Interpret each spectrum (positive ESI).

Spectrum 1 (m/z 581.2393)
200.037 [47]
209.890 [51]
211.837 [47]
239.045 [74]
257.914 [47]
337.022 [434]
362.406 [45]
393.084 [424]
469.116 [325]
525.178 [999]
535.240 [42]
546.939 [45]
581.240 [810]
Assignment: Losses from the precursor: C4H8 to 525.178. Ranked ion formulas (unconfirmed): C25H41O15+ 0.55. If right, neutral C25H40O15, [M+H]+. Under C25H41O15+: fragments: 535.240 C24H39O13+, 525.178 C21H33O15+, 469.116 C17H25O15+, 393.084 C11H21O15+, 337.022 C7H13O15+. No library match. It comes off at 19.4 min.

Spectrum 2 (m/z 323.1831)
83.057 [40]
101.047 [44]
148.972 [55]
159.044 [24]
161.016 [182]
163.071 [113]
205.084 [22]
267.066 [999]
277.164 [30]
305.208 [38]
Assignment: Tentative composition C18H27O5+. A better scan would help confirm this. Much of the strong signal is not assigned to this ion. It comes off at 19.5 min.

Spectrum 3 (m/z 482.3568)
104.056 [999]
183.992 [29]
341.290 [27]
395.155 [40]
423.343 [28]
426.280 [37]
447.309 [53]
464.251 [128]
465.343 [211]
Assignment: Composition C24H53NO6P+; not identified further. A better scan would help confirm this. Much of the strong signal is not assigned to this ion. It comes off at 19.5 min.

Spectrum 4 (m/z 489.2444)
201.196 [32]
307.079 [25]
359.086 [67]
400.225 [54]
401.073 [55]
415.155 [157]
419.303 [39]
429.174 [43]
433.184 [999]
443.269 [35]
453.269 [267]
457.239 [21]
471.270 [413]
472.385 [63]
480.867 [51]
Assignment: Losses from the precursor: HCl to 453.269, C4H8 to 433.184. No confident formula. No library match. It comes off at 19.6 min.

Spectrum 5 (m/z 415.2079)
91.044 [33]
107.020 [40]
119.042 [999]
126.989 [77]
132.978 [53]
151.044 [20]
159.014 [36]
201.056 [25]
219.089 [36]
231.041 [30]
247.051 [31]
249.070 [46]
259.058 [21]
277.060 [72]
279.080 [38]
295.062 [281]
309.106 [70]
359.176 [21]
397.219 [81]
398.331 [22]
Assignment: Tentative composition C24H31O6+. A better scan would help confirm this. Much of the strong signal is not assigned to this ion. It comes off at 19.6 min.

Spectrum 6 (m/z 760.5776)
184.006 [999]
569.317 [44]
575.474 [132] = C33H68O5P+
606.585 [36]
613.318 [29]
619.556 [25]
631.360 [26]
742.384 [55]
743.457 [164]
Assignment: Tentative composition C42H83NO8P+. It comes off at 19.6 min.

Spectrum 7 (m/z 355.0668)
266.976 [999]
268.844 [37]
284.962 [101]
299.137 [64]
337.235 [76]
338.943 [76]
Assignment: Reads as inorganic or metal-containing ion. A better scan would help confirm this. It comes off at 19.7 min.

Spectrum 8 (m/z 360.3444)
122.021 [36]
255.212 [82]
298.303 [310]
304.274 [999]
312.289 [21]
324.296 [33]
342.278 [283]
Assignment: Tentative composition C21H46NO3+. A better scan would help confirm this. It comes off at 19.7 min.

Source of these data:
Species: Homo sapiens
Acquired on: LTQ Orbitrap Velos
Preparation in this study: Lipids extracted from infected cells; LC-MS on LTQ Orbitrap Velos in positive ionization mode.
Sample metadata: dose: MOI 5; treatment: icSARS-CoV delta ORF6 mutant infection; material: cells; method: lipidomics, positive ionization, LTQ Orbitrap Velos; strain: 2B4; time: 72 h post-infection
Data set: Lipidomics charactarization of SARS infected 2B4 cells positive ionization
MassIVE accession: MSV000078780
